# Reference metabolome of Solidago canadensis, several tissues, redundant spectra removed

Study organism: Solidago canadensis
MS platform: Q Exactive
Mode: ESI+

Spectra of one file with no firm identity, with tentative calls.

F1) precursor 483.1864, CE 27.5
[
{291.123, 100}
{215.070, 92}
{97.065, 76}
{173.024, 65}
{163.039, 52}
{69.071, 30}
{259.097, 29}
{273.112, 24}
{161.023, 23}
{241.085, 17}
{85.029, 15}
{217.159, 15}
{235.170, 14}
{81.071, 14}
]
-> C23H31O11+; most likely C23H30O11 as [M+H]+. No structure assigned.
Peaks:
  m/z 291.123 C16H19O5+
  m/z 273.112 C16H17O4+
  m/z 259.097 C15H15O4+
  m/z 235.170 C15H23O2+
  m/z 217.159 C15H21O+
  m/z 215.070 C13H11O3+
  m/z 163.039 C9H7O3+
  m/z 161.023 C9H5O3+
  m/z 97.065 C6H9O+
  m/z 85.029 C4H5O2+
  m/z 81.071 C6H9+
  m/z 69.071 C5H9+

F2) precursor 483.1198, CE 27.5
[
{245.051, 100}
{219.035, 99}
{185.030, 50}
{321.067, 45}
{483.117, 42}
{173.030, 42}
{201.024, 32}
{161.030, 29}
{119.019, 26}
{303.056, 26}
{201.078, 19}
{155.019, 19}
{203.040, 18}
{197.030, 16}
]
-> Losses from the precursor: C6H10O5 to 321.067, C6H12O6 to 303.056. Tentative formulas, best first: C22H24N2NaO7S+, score 0.19. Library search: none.

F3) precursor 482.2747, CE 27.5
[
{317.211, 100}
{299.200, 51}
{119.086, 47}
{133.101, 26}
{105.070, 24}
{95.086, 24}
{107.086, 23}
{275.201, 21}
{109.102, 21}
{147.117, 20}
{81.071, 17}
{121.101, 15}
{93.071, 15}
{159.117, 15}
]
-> C25H40NO8+; most likely C25H36O8 as [M+NH4]+. No structure assigned. Class: Prenol lipids.
Peaks:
  m/z 317.211 C20H29O3+
  m/z 299.200 C20H27O2+
  m/z 275.201 C18H27O2+
  m/z 159.117 C12H15+
  m/z 147.117 C11H15+
  m/z 133.101 C10H13+
  m/z 121.101 C9H13+
  m/z 119.086 C9H11+
  m/z 109.102 C8H13+
  m/z 107.086 C8H11+
  m/z 105.070 C8H9+
  m/z 95.086 C7H11+
  m/z 93.071 C7H9+
  m/z 81.071 C6H9+

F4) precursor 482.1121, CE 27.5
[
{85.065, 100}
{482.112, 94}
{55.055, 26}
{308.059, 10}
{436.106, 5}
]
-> Tentative formulas, best first: C21H24NO10S+, score 0.85. Assuming C21H24NO10S+: peaks explained: 436.106 C20H22NO8S+, 308.059 C14H14NO5S+, 85.065 C5H9O+, 55.055 C4H7+. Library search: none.

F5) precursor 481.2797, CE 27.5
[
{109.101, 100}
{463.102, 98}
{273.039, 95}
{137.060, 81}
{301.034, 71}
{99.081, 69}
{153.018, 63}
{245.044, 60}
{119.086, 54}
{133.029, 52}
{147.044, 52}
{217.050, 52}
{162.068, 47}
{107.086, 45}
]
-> By mass alone: 119.086 C9H11+, 109.101 C8H13+, 107.086 C8H11+, 99.081 C6H11O+. Formula: undetermined. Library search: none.

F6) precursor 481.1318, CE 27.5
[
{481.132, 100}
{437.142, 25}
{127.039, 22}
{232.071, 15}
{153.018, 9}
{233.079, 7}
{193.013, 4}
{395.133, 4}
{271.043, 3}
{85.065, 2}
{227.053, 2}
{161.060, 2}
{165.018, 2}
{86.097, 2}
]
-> Losses from the precursor: CO2 to 437.142, C3H2O3 to 395.133. By mass alone: 127.039 C6H7O3+, 86.097 C5H12N+, 85.065 C5H9O+. Tentative formulas, best first: C20H26NaO12+, score 0.47. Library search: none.

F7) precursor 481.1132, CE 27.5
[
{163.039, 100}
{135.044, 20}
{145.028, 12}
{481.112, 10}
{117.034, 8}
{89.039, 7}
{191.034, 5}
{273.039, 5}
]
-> Tentative formulas, best first: C25H21O10+, score 0.85. Assuming C25H21O10+: fragments: 273.039 C14H9O6+, 191.034 C10H7O4+, 163.039 C9H7O3+, 145.028 C9H5O2+, 135.044 C8H7O2+, 117.034 C8H5O+, 89.039 C7H5+. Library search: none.

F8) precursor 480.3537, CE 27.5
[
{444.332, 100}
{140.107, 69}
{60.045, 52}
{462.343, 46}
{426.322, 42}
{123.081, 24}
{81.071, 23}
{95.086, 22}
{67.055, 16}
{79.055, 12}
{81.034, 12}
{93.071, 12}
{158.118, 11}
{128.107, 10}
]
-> A weak lead: Cer 24:0;O7, C24H49NO8, [M+H]+.
Peaks:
  m/z 462.343 C24H48NO7+ loss of H2O
  m/z 444.332 C24H46NO6+ loss of 2 H2O
  m/z 426.322 C24H44NO5+ loss of 3 H2O
  m/z 158.118 C8H16NO2+
  m/z 140.107 C8H14NO+
  m/z 128.107 C7H14NO+
  m/z 123.081 C8H11O+
  m/z 95.086 C7H11+
  m/z 93.071 C7H9+
  m/z 81.071 C6H9+
  m/z 81.034 C5H5O+
  m/z 79.055 C6H7+
  m/z 67.055 C5H7+
  m/z 60.045 C2H6NO+

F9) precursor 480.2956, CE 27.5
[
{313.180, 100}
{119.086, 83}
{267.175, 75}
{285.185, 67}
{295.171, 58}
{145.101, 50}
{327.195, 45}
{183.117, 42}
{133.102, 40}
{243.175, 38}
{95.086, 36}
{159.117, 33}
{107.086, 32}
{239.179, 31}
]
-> Tentative composition C26H42NO7+.
Peaks:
  m/z 285.185 C19H25O2+
  m/z 243.175 C17H23O+
  m/z 239.179 C18H23+
  m/z 183.117 C14H15+
  m/z 159.117 C12H15+
  m/z 145.101 C11H13+
  m/z 133.102 C10H13+
  m/z 119.086 C9H11+
  m/z 107.086 C8H11+
  m/z 95.086 C7H11+

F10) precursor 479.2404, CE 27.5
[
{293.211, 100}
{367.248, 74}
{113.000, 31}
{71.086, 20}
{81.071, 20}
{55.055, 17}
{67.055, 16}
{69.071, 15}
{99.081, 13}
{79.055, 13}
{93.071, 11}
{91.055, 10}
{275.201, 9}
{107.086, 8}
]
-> Tentative formulas, best first: C22H40O9P+, score 0.78; C27H36NaO6+, score 0.15. Top candidate: [M+H]+ of C22H39O9P. Assuming C22H40O9P+: main product ions: 367.248 C21H35O5+, 293.211 C18H29O3+, 275.201 C18H27O2+, 113.000 CH6O4P+, 107.086 C8H11+, 99.081 C6H11O+, 93.071 C7H9+, 91.055 C7H7+, 81.071 C6H9+, 79.055 C6H7+, 71.086 C5H11+, 69.071 C5H9+, 67.055 C5H7+, 55.055 C4H7+. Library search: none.

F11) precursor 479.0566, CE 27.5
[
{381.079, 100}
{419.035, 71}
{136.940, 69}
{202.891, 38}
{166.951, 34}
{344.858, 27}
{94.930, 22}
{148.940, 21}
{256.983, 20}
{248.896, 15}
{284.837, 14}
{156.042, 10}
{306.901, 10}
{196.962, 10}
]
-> Likely inorganic or metal-containing ion.

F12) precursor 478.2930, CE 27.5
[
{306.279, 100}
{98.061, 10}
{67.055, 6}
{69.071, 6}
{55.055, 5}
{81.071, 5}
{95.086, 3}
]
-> [M+H]+ of C23H44NO7P; probably GP-NAE 18:2, CCCCCC=CCC=CCCCCCCCC(=O)NCCOP(=O)(O)OCC(O)CO or a near isomer.
Candidates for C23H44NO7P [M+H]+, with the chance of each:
  GP-NAE 18:2, CCCCCC=CCC=CCCCCCCCC(=O)NCCOP(=O)(O)OCC(O)CO 74%
  other 26%
Peaks:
  m/z 306.279 C20H36NO+
  m/z 98.061 C5H8NO+
  m/z 81.071 C6H9+
  m/z 69.071 C5H9+
  m/z 67.055 C5H7+
  m/z 55.055 C4H7+

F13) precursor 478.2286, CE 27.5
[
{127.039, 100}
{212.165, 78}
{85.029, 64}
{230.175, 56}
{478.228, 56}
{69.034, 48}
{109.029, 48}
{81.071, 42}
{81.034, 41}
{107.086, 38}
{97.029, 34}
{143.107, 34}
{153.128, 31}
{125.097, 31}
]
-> Tentative composition C21H36NO11+.
Peaks:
  m/z 478.228 C21H36NO11+ (precursor)
  m/z 230.175 C12H24NO3+
  m/z 212.165 C12H22NO2+
  m/z 153.128 C10H17O+
  m/z 143.107 C8H15O2+
  m/z 127.039 C6H7O3+
  m/z 125.097 C8H13O+
  m/z 109.029 C6H5O2+
  m/z 107.086 C8H11+
  m/z 97.029 C5H5O2+
  m/z 85.029 C4H5O2+
  m/z 81.071 C6H9+
  m/z 81.034 C5H5O+
  m/z 69.034 C4H5O+

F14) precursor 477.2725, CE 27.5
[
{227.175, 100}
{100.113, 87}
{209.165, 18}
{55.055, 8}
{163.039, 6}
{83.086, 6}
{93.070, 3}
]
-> By mass alone: 100.113 C6H14N+, 83.086 C6H11+. Formula: undetermined. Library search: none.

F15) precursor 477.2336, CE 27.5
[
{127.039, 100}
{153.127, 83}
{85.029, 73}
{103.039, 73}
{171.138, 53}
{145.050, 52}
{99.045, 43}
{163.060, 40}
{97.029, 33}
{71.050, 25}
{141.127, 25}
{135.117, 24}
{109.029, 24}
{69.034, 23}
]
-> C22H37O11+; most likely C22H36O11 as [M+H]+. No structure assigned.
Peaks:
  m/z 171.138 C10H19O2+
  m/z 163.060 C6H11O5+
  m/z 153.127 C10H17O+
  m/z 145.050 C6H9O4+
  m/z 141.127 C9H17O+
  m/z 135.117 C10H15+
  m/z 127.039 C6H7O3+
  m/z 109.029 C6H5O2+
  m/z 103.039 C4H7O3+
  m/z 99.045 C5H7O2+
  m/z 97.029 C5H5O2+
  m/z 85.029 C4H5O2+
  m/z 71.050 C4H7O+
  m/z 69.034 C4H5O+

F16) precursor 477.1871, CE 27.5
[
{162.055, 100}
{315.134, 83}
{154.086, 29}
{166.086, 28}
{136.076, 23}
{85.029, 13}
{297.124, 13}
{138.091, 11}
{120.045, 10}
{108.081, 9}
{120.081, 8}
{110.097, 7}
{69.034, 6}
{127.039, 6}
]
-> Losses from the precursor: C6H10O5 to 315.134, C6H12O6 to 297.124. Tentative formulas, best first: C23H29N2O9+, score 0.58. Top candidate: [M+H]+ of C23H28N2O9. Assuming C23H29N2O9+: peaks explained: 315.134 C17H19N2O4+, 297.124 C17H17N2O3+, 166.086 C9H12NO2+, 162.055 C9H8NO2+, 154.086 C8H12NO2+, 138.091 C8H12NO+, 136.076 C8H10NO+, 127.039 C6H7O3+, 120.081 C8H10N+, 120.045 C7H6NO+, 110.097 C7H12N+, 108.081 C7H10N+, 85.029 C4H5O2+, 69.034 C4H5O+. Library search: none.

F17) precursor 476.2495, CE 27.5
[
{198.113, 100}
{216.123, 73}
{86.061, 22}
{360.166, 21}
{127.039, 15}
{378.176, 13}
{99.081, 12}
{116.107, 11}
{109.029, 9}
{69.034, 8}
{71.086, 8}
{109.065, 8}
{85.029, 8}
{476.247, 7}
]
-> Tentative composition C22H38NO10+.
Peaks:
  m/z 476.247 C22H38NO10+ (precursor)
  m/z 378.176 C16H28NO9+ loss of C6H10O
  m/z 360.166 C16H26NO8+
  m/z 216.123 C10H18NO4+
  m/z 198.113 C10H16NO3+
  m/z 127.039 C6H7O3+
  m/z 116.107 C6H14NO+
  m/z 109.065 C7H9O+
  m/z 109.029 C6H5O2+
  m/z 99.081 C6H11O+
  m/z 86.061 C4H8NO+
  m/z 85.029 C4H5O2+
  m/z 71.086 C5H11+
  m/z 69.034 C4H5O+

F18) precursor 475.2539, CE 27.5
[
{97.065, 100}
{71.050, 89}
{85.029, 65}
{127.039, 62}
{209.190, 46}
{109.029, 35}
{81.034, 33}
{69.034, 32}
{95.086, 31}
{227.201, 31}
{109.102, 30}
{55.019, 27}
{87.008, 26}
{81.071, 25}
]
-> Tentative composition C23H39O10+.
Peaks:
  m/z 227.201 C14H27O2+
  m/z 209.190 C14H25O+
  m/z 127.039 C6H7O3+
  m/z 109.102 C8H13+
  m/z 109.029 C6H5O2+
  m/z 97.065 C6H9O+
  m/z 95.086 C7H11+
  m/z 87.008 C3H3O3+
  m/z 85.029 C4H5O2+
  m/z 81.071 C6H9+
  m/z 81.034 C5H5O+
  m/z 71.050 C4H7O+
  m/z 69.034 C4H5O+
  m/z 55.019 C3H3O+

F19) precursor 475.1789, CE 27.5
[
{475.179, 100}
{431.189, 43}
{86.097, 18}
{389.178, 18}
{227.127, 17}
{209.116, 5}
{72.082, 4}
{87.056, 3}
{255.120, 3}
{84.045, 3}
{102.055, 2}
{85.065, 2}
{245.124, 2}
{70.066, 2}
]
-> Losses from the precursor: CO2 to 431.189, C3H2O3 to 389.178. By mass alone: 102.055 C4H8NO2+, 87.056 C3H7N2O+, 86.097 C5H12N+, 85.065 C5H9O+, 84.045 C4H6NO+, 70.066 C4H8N+. Commonly read as 86.097 (leucine or isoleucine immonium), though other structures fit. Tentative formulas, best first: C17H27N6O10+, score 0.11. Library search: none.

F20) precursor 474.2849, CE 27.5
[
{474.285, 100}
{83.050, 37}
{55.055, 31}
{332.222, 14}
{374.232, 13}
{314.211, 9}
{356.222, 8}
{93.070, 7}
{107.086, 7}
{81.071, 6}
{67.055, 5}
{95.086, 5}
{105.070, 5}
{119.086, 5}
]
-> Tentative composition C27H40NO6+.
Peaks:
  m/z 474.285 C27H40NO6+ (precursor)
  m/z 356.222 C22H30NO3+
  m/z 332.222 C20H30NO3+
  m/z 314.211 C20H28NO2+
  m/z 119.086 C9H11+
  m/z 107.086 C8H11+
  m/z 105.070 C8H9+
  m/z 95.086 C7H11+
  m/z 93.070 C7H9+
  m/z 83.050 C5H7O+
  m/z 81.071 C6H9+
  m/z 67.055 C5H7+
  m/z 55.055 C4H7+

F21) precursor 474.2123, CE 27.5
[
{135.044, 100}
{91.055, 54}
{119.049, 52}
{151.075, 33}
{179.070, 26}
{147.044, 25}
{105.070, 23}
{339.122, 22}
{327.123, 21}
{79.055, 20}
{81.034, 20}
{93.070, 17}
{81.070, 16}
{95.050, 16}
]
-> Tentative composition C25H32NO8+.
Candidates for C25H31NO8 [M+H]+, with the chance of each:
  Senampeline A, CC=C(C)C(=O)OC1CC(OC(C)=O)n2ccc(COC(=O)C(=CC)COC(=O)C=C(C)C)c21 14%
  other 86%
Peaks:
  m/z 327.123 C19H19O5+
  m/z 179.070 C10H11O3+
  m/z 151.075 C9H11O2+
  m/z 147.044 C9H7O2+
  m/z 135.044 C8H7O2+
  m/z 119.049 C8H7O+
  m/z 105.070 C8H9+
  m/z 95.050 C6H7O+
  m/z 93.070 C7H9+
  m/z 91.055 C7H7+
  m/z 81.070 C6H9+
  m/z 81.034 C5H5O+
  m/z 79.055 C6H7+

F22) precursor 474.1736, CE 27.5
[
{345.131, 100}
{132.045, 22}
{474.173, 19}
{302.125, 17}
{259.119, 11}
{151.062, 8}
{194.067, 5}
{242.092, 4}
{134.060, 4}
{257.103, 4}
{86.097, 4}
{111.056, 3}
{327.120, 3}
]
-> [M+H]+ of C20H23N7O7, probably Folinic acid, Nc1nc(=O)c2c([nH]1)NCC(CNc1ccc(C(=O)NC(CCC(=O)O)C(=O)O)cc1)N2C=O.
Candidates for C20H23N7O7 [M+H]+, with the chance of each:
  Folinic acid, Nc1nc(=O)c2c([nH]1)NCC(CNc1ccc(C(=O)NC(CCC(=O)O)C(=O)O)cc1)N2C=O 71%
  other 29%
Peaks:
  m/z 474.173 C20H24N7O7+ (precursor)
  m/z 345.131 C15H17N6O4+
  m/z 242.092 C13H12N3O2+
  m/z 194.067 C7H8N5O2+ from *C1CNc2[nH]c(N)nc(=O)c2N1C=O
  m/z 151.062 C6H7N4O+
  m/z 134.060 C8H8NO+
  m/z 132.045 C8H6NO+

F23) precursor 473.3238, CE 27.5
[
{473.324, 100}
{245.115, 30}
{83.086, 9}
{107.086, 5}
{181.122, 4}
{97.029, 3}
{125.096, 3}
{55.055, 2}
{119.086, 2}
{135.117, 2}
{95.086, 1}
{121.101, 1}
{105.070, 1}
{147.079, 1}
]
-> By mass alone: 135.117 C10H15+, 125.096 C8H13O+, 119.086 C9H11+, 107.086 C8H11+, 97.029 C5H5O2+, 83.086 C6H11+. Tentative formulas, best first: C27H46NaO5+, score 0.08. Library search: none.

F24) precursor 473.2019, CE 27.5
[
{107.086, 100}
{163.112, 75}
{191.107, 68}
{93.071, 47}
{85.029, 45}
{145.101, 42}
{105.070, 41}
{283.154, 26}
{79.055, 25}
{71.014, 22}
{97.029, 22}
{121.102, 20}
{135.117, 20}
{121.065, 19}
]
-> C22H33O11+; most likely C22H32O11 as [M+H]+. No structure assigned.
Peaks:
  m/z 283.154 C15H23O5+
  m/z 191.107 C12H15O2+
  m/z 163.112 C11H15O+
  m/z 145.101 C11H13+
  m/z 135.117 C10H15+
  m/z 121.102 C9H13+
  m/z 121.065 C8H9O+
  m/z 107.086 C8H11+
  m/z 105.070 C8H9+
  m/z 97.029 C5H5O2+
  m/z 93.071 C7H9+
  m/z 85.029 C4H5O2+
  m/z 79.055 C6H7+
  m/z 71.014 C3H3O2+

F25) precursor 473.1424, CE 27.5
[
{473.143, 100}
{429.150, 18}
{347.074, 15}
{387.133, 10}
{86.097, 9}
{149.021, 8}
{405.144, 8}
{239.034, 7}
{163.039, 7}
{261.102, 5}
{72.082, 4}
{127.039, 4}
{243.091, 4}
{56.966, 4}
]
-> By mass alone: 127.039 C6H7O3+, 86.097 C5H12N+, 72.082 C4H10N+. Commonly read as 86.097 (leucine or isoleucine immonium), though other structures fit. Formula: undetermined. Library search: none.

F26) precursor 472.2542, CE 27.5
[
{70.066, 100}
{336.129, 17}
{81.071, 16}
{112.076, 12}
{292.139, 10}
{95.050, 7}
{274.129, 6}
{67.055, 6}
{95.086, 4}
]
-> By mass alone: 112.076 C6H10NO+, 95.050 C6H7O+, 81.071 C6H9+. Formula: undetermined. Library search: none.

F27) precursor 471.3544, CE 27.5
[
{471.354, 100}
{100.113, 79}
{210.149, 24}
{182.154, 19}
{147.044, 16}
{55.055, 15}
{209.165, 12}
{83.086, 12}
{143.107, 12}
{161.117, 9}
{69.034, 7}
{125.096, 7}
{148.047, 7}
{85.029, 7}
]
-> Tentatively NCCCCCCNC(=O)CCCCC(=O)NCCCCCCNC(=O)CCCCC(=O)O (C24H46N4O5, [M+H]+).
Candidates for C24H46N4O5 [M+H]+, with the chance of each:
  NCCCCCCNC(=O)CCCCC(=O)NCCCCCCNC(=O)CCCCC(=O)O 60%
  other 40%
Peaks:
  m/z 471.354 C24H47N4O5+ (precursor)
  m/z 210.149 C12H20NO2+
  m/z 209.165 C12H21N2O+
  m/z 182.154 C11H20NO+
  m/z 161.117 C8H17O3+
  m/z 147.044 C9H7O2+
  m/z 143.107 C8H15O2+
  m/z 125.096 C8H13O+
  m/z 100.113 C6H14N+
  m/z 85.029 C4H5O2+
  m/z 83.086 C6H11+
  m/z 69.034 C4H5O+
  m/z 55.055 C4H7+

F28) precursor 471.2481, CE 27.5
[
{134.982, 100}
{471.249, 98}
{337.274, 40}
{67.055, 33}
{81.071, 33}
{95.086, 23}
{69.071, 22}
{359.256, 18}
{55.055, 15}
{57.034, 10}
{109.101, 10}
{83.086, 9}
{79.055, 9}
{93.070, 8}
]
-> [M+Na]+ of C22H41O7P; a weak lead is CCCCCC=CCC=CCCCCCCCC(=O)OCC(O)COP(=O)(O)OC or something close to it.
Candidates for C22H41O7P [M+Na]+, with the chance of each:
  CCCCCC=CCC=CCCCCCCCC(=O)OCC(O)COP(=O)(O)OC 56%
  CCCCCC=CCC=CCCCCCCCC(=O)OC(CO)COP(=O)(O)OC (in silico) 4%
  other 40%
Peaks:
  m/z 471.249 C22H41NaO7P+ (precursor)
  m/z 359.256 C21H36NaO3+
  m/z 337.274 C21H37O3+
  m/z 134.982 CH5NaO4P+
  m/z 109.101 C8H13+
  m/z 95.086 C7H11+
  m/z 93.070 C7H9+
  m/z 83.086 C6H11+
  m/z 81.071 C6H9+
  m/z 79.055 C6H7+
  m/z 69.071 C5H9+
  m/z 67.055 C5H7+
  m/z 57.034 C3H5O+
  m/z 55.055 C4H7+

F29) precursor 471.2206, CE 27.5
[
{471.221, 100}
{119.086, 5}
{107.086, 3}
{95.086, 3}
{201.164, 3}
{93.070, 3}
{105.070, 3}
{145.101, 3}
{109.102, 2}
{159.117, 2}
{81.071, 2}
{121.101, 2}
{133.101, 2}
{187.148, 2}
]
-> By mass alone: 159.117 C12H15+, 145.101 C11H13+, 133.101 C10H13+, 121.101 C9H13+, 119.086 C9H11+, 109.102 C8H13+, 107.086 C8H11+, 105.070 C8H9+, 95.086 C7H11+, 93.070 C7H9+, 81.071 C6H9+. Tentative formulas, best first: C21H36NaO10+, score 0.28; C27H35O5S+, score 0.23. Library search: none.
